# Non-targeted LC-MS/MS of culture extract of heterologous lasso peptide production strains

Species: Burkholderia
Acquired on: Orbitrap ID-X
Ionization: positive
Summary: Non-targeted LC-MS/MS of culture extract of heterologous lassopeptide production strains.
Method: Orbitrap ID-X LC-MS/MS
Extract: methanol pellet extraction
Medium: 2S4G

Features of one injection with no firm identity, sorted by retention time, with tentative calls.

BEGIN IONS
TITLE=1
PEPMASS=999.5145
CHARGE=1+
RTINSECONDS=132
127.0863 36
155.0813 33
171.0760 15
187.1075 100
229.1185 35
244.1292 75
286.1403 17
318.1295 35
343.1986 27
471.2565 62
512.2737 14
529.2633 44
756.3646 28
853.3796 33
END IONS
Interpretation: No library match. Formula: undetermined. Low-mass fragments fit 171.0760 C7H11N2O3+, 155.0813 C7H11N2O2+, 127.0863 C6H11N2O+.

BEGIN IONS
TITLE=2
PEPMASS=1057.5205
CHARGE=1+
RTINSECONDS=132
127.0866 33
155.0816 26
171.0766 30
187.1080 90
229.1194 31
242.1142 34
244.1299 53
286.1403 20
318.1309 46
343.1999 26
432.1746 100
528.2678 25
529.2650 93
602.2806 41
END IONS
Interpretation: Ion C44H73N12O18+, likely [2M+H]+ of C22H36N6O9; structure open. Another ion of the same compound would help confirm this. Confidence 0.75.
Peak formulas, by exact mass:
- 127.0866: C6H11N2O+
- 155.0816: C7H11N2O2+
- 171.0766: C7H11N2O3+
- 187.1080: C8H15N2O3+
- 229.1194: C11H13N6+
- 343.1999: C16H23N8O+

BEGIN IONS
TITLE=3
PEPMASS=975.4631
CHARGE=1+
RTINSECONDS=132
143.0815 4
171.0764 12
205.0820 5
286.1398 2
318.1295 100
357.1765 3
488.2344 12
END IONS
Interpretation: Tentative composition C40H67N10O18+. Another ion of the same compound would help confirm this. Confidence 0.72.
Peak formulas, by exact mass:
- 143.0815: C6H11N2O2+
- 171.0764: C7H11N2O3+
- 205.0820: C7H13N2O5+
- 318.1295: C12H20N3O7+

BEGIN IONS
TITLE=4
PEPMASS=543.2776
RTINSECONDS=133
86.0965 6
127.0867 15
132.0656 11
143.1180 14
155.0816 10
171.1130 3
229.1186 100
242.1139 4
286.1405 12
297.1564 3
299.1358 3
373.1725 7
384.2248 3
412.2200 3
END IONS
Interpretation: Tentative composition C23H39N6O9+. The call may need more than this one scan. Confidence 0.68.
Peak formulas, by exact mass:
- 86.0965: C5H12N+
- 127.0867: C6H11N2O+
- 132.0656: C5H10NO3+
- 143.1180: C7H15N2O+
- 155.0816: C7H11N2O2+
- 229.1186: C10H17N2O4+
- 242.1139: C10H16N3O4+
- 286.1405: C12H20N3O5+
- 373.1725: C15H25N4O7+

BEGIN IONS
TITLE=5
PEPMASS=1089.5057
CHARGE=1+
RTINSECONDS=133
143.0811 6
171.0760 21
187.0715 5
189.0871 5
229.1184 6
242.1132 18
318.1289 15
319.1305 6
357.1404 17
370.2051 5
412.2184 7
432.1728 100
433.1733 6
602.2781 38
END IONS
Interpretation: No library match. Formula: undetermined. Low-mass fragments fit 171.0760 C7H11N2O3+, 143.0811 C6H11N2O2+.

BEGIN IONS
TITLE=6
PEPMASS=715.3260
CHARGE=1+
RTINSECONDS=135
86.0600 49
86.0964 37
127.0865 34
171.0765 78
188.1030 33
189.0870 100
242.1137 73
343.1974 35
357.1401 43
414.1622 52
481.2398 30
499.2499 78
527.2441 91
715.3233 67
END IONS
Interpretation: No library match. Candidate ion formulas, none certain: C28H51N4O17+ 0.44. Low-mass fragments fit 171.0765 C7H11N2O3+, 127.0865 C6H11N2O+, 86.0964 C5H12N+, 86.0600 C4H8NO+. Commonly read as 86.0964 (leucine or isoleucine immonium), though other structures fit.

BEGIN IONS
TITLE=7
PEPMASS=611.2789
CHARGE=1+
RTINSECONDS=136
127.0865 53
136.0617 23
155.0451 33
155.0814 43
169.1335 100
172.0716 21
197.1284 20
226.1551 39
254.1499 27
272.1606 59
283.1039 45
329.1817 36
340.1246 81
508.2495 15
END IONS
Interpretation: Ion C25H39N8O10+, likely [M+H]+ of C25H38N8O10; structure open. Confidence 0.80.
Peak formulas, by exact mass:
- 127.0865: C6H11N2O+
- 136.0617: C5H6N5+
- 155.0451: C6H7N2O3+
- 155.0814: C7H11N2O2+
- 169.1335: C9H17N2O+
- 172.0716: C6H10N3O3+
- 197.1284: C10H17N2O2+
- 226.1551: C11H20N3O2+
- 254.1499: C12H20N3O3+
- 272.1606: C12H22N3O4+
- 283.1039: C11H15N4O5+

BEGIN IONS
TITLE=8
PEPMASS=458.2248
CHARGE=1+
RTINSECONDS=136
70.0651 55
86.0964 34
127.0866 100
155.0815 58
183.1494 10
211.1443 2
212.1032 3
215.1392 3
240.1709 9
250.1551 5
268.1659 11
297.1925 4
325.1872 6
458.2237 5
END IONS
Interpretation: Ion C19H32N5O8+, likely [M+H]+ of C19H31N5O8; structure open. Likely class: Polypeptides. This scan alone may not settle the call. Confidence 0.92.
Peak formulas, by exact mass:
- 70.0651: C4H8N+
- 86.0964: C5H12N+
- 127.0866: C6H11N2O+
- 155.0815: C7H11N2O2+
- 183.1494: C10H19N2O+
- 240.1709: C12H22N3O2+
- 250.1551: C13H20N3O2+
- 268.1659: C13H22N3O3+
- 297.1925: C14H25N4O3+
- 325.1872: C15H25N4O4+
- 458.2237: C19H32N5O8+ (precursor)
Ranked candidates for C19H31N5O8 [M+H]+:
- CC(C)C(NC(=O)CNC(=O)C(CCC(=O)O)NC(=O)C1CCCN1C(=O)CN)C(=O)O (in silico), p=0.17
- not listed, p=0.83

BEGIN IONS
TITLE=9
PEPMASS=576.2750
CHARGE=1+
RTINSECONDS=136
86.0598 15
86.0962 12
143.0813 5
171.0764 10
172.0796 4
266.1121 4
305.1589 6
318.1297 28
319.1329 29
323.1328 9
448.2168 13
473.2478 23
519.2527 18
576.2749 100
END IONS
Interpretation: Ion C24H39N7NaO8+, likely [M+Na]+ of C24H39N7O8; structure open. Likely class: Polypeptides. This scan alone may not settle the call. Confidence 0.89.
Peak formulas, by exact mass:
- 86.0598: C4H8NO+
- 86.0962: C5H12N+
- 143.0813: C6H11N2O2+
- 171.0764: C7H11N2O3+
- 323.1328: C12H20N4NaO5+
- 473.2478: C21H34N6NaO5+
- 519.2527: C22H36N6NaO7+ (C2H3NO lost)
- 576.2749: C24H39N7NaO8+ (precursor)

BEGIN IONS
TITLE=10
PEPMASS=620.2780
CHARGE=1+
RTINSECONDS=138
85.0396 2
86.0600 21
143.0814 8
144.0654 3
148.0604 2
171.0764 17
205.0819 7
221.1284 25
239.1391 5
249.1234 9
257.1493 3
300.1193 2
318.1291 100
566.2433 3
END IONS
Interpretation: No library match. Candidate ion formulas, none certain: C25H42N5O13+ 0.11. Low-mass fragments fit 171.0764 C7H11N2O3+, 143.0814 C6H11N2O2+, 86.0600 C4H8NO+.

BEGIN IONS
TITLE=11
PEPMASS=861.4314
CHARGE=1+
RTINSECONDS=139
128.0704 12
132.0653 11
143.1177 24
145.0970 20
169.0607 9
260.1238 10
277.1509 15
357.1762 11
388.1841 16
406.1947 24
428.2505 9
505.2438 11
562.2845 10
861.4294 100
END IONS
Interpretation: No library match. Formula: undetermined. Low-mass fragments fit 169.0607 C7H9N2O3+, 145.0970 C6H13N2O2+, 143.1177 C7H15N2O+, 132.0653 C5H10NO3+, 128.0704 C6H10NO2+.

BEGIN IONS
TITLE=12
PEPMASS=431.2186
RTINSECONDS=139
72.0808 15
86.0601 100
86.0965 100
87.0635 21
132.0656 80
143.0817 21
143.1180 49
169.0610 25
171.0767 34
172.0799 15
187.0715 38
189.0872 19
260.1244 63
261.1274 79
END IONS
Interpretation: Tentative composition C23H31N2O6+. Confidence 0.57.
Peak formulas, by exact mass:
- 72.0808: C4H10N+
- 86.0601: C4H8NO+
- 86.0965: C5H12N+
- 132.0656: C5H10NO3+
- 143.0817: C6H11N2O2+
- 143.1180: C7H15N2O+
- 169.0610: C7H9N2O3+
- 171.0767: C7H11N2O3+
- 187.0715: C7H11N2O4+
- 189.0872: C7H13N2O4+

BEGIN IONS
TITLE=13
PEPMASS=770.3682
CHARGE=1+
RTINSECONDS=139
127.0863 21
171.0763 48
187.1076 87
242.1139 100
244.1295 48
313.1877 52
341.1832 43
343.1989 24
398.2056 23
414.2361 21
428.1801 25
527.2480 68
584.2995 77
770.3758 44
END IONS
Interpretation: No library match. Formula: undetermined. Low-mass fragments fit 171.0763 C7H11N2O3+.

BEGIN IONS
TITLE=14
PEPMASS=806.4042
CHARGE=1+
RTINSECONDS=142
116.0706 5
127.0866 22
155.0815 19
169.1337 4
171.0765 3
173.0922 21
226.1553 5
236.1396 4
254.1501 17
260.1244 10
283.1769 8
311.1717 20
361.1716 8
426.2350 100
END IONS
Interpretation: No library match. Formula: undetermined. Low-mass fragments fit 173.0922 C7H13N2O3+, 155.0815 C7H11N2O2+, 127.0866 C6H11N2O+, 116.0706 C5H10NO2+.

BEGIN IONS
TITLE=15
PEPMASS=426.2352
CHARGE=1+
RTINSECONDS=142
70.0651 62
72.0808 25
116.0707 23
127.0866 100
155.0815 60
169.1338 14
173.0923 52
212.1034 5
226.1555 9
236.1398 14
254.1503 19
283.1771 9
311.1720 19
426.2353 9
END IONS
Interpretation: [M+H]+ of C19H31N5O6; probably CC(C)C(NC(=O)C1CCCN1C(=O)CN)C(=O)NCC(=O)N1CCCC1C(=O)O or a near isomer. Likely class: Polypeptides. Confidence 0.74.
Peak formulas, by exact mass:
- 70.0651: C4H8N+
- 72.0808: C4H10N+
- 116.0707: C5H10NO2+
- 127.0866: C6H11N2O+
- 155.0815: C7H11N2O2+
- 169.1338: C9H17N2O+
- 173.0923: C7H13N2O3+
- 212.1034: C9H14N3O3+
- 226.1555: C11H20N3O2+
- 236.1398: C12H18N3O2+
- 254.1503: C12H20N3O3+
- 283.1771: C13H23N4O3+
- 311.1720: C14H23N4O4+
- 426.2353: C19H32N5O6+ (precursor)
Ranked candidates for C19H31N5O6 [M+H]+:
- CC(C)C(NC(=O)C1CCCN1C(=O)CN)C(=O)NCC(=O)N1CCCC1C(=O)O, p=0.74
- not listed, p=0.26

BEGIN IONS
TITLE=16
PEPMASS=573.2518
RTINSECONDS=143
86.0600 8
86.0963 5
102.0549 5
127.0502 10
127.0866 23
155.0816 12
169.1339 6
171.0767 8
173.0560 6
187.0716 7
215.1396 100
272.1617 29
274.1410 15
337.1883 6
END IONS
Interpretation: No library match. Candidate ion formulas, none certain: C22H41N2O15+ 0.15. Low-mass fragments fit 173.0560 C6H9N2O4+, 171.0767 C7H11N2O3+, 169.1339 C9H17N2O+, 155.0816 C7H11N2O2+, 127.0866 C6H11N2O+, 127.0502 C5H7N2O2+, 86.0600 C4H8NO+.

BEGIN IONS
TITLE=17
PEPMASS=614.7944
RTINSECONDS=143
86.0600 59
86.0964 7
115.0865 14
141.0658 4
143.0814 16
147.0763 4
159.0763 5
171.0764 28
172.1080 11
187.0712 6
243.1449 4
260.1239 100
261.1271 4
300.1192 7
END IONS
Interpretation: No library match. Formula: undetermined. Low-mass fragments fit 172.1080 C7H14N3O2+, 171.0764 C7H11N2O3+, 159.0763 C6H11N2O3+, 143.0814 C6H11N2O2+, 115.0865 C5H11N2O+, 86.0964 C5H12N+, 86.0600 C4H8NO+.

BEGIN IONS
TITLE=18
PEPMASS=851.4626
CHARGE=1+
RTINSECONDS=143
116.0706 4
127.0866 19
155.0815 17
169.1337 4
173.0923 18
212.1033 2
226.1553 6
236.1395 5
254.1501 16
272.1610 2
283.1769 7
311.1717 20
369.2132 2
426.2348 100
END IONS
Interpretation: Tentatively CC(C)C(NC(=O)C1CCCN1C(=O)CN)C(=O)NCC(=O)N1CCCC1C(=O)O or a related isomer (C19H31N5O6, [2M+H]+). Another ion of the same compound would help confirm this. Confidence 0.59.
Peak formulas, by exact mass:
- 116.0706: C5H10NO2+
- 127.0866: C6H11N2O+
- 155.0815: C7H11N2O2+
- 173.0923: C7H13N2O3+
- 226.1553: C11H20N3O2+
- 236.1395: C12H18N3O2+
- 254.1501: C12H20N3O3+
- 283.1769: C13H23N4O3+

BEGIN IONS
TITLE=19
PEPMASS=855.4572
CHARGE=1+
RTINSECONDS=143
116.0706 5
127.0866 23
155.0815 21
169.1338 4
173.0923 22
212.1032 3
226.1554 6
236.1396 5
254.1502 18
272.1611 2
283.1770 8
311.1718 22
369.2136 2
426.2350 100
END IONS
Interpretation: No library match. Formula: undetermined. Low-mass fragments fit 173.0923 C7H13N2O3+, 155.0815 C7H11N2O2+, 127.0866 C6H11N2O+, 116.0706 C5H10NO2+.

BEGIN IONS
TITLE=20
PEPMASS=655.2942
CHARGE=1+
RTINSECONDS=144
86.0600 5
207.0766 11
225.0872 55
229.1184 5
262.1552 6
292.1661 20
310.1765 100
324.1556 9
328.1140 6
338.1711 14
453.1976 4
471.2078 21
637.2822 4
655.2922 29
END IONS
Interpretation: Tentative composition C28H43N6O12+. Confidence 0.57.
Peak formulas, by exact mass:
- 86.0600: C4H8NO+
- 207.0766: C10H11N2O3+
- 225.0872: C10H13N2O4+
- 229.1184: C10H17N2O4+
- 262.1552: C14H20N3O2+
- 292.1661: C15H22N3O3+
- 310.1765: C15H24N3O4+
- 324.1556: C15H22N3O5+
- 328.1140: C13H18N3O7+
- 338.1711: C16H24N3O5+
- 471.2078: C20H31N4O9+
- 637.2822: C28H41N6O11+ (H2O lost)
- 655.2922: C28H43N6O12+ (precursor)

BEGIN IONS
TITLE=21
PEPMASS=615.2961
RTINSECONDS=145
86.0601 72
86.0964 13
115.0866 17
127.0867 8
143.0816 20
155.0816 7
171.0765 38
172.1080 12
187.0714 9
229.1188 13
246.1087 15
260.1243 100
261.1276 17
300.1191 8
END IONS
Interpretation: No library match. Candidate ion formulas, none certain: C21H43N8O13+ 0.14. Low-mass fragments fit 172.1080 C7H14N3O2+, 171.0765 C7H11N2O3+, 155.0816 C7H11N2O2+, 143.0816 C6H11N2O2+, 127.0867 C6H11N2O+, 115.0866 C5H11N2O+, 86.0964 C5H12N+, 86.0601 C4H8NO+.

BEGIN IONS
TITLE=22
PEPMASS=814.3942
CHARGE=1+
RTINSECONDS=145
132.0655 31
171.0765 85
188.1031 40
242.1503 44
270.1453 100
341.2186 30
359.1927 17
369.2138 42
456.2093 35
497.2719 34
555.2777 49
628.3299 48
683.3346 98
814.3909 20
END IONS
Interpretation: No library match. Formula: undetermined. Low-mass fragments fit 171.0765 C7H11N2O3+, 132.0655 C5H10NO3+.

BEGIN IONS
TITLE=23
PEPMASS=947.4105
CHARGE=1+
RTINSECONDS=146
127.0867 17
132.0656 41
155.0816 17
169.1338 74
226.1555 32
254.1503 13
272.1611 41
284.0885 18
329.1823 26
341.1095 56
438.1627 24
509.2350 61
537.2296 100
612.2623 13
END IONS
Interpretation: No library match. Formula: undetermined. Low-mass fragments fit 169.1338 C9H17N2O+, 155.0816 C7H11N2O2+, 132.0656 C5H10NO3+, 127.0867 C6H11N2O+.

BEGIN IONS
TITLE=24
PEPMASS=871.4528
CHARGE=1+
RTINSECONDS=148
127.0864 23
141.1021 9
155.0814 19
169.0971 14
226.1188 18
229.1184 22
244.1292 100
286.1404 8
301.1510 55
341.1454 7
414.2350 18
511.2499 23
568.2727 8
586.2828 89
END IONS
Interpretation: Tentative composition C38H59N14O10+. Another ion of the same compound would help confirm this. Confidence 0.70.
Peak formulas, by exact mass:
- 127.0864: C6H11N2O+
- 141.1021: C7H13N2O+
- 155.0814: C7H11N2O2+
- 169.0971: C8H13N2O2+
- 226.1188: C10H16N3O3+
- 229.1184: C10H17N2O4+
- 244.1292: C10H18N3O4+

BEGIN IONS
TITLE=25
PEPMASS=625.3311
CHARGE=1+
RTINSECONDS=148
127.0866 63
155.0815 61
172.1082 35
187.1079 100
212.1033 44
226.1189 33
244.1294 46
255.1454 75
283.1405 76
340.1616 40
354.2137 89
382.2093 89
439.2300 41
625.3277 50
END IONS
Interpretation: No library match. Formula: undetermined. Low-mass fragments fit 172.1082 C7H14N3O2+, 155.0815 C7H11N2O2+, 127.0866 C6H11N2O+.

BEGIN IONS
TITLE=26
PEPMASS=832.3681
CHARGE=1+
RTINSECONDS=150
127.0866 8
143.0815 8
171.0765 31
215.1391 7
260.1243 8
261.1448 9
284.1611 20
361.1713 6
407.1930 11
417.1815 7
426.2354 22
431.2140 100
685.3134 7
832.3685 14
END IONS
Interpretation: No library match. Formula: undetermined. Low-mass fragments fit 171.0765 C7H11N2O3+, 143.0815 C6H11N2O2+, 127.0866 C6H11N2O+.

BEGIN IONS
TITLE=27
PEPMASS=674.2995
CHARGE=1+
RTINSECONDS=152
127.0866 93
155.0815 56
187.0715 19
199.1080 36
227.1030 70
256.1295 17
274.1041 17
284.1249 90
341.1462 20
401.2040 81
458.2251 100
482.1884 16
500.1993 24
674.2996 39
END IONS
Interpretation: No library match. Candidate ion formulas, none certain: C26H48N3O17+ 0.09. Low-mass fragments fit 155.0815 C7H11N2O2+, 127.0866 C6H11N2O+.

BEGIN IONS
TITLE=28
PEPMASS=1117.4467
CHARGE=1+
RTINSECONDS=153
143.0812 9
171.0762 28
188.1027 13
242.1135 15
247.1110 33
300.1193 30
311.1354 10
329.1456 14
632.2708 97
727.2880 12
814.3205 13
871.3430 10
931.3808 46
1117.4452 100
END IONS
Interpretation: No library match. Formula: undetermined. Low-mass fragments fit 171.0762 C7H11N2O3+, 143.0812 C6H11N2O2+.

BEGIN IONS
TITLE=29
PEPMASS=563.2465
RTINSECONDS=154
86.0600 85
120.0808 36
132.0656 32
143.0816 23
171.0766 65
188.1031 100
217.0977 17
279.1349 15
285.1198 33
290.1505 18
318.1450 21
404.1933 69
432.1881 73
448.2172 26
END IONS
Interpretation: Ion C23H36N6NaO9+, likely [M+Na]+ of C23H36N6O9; structure open. Likely class: Polypeptides. Another ion of the same compound would help confirm this. Confidence 0.86.
Peak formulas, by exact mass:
- 86.0600: C4H8NO+
- 120.0808: C8H10N+
- 132.0656: C5H10NO3+
- 143.0816: C6H11N2O2+
- 171.0766: C7H11N2O3+
- 188.1031: C7H14N3O3+
- 217.0977: C12H13N2O2+
- 318.1450: C16H20N3O4+
- 432.1881: C20H26N5O6+
- 448.2172: C19H31N5NaO6+
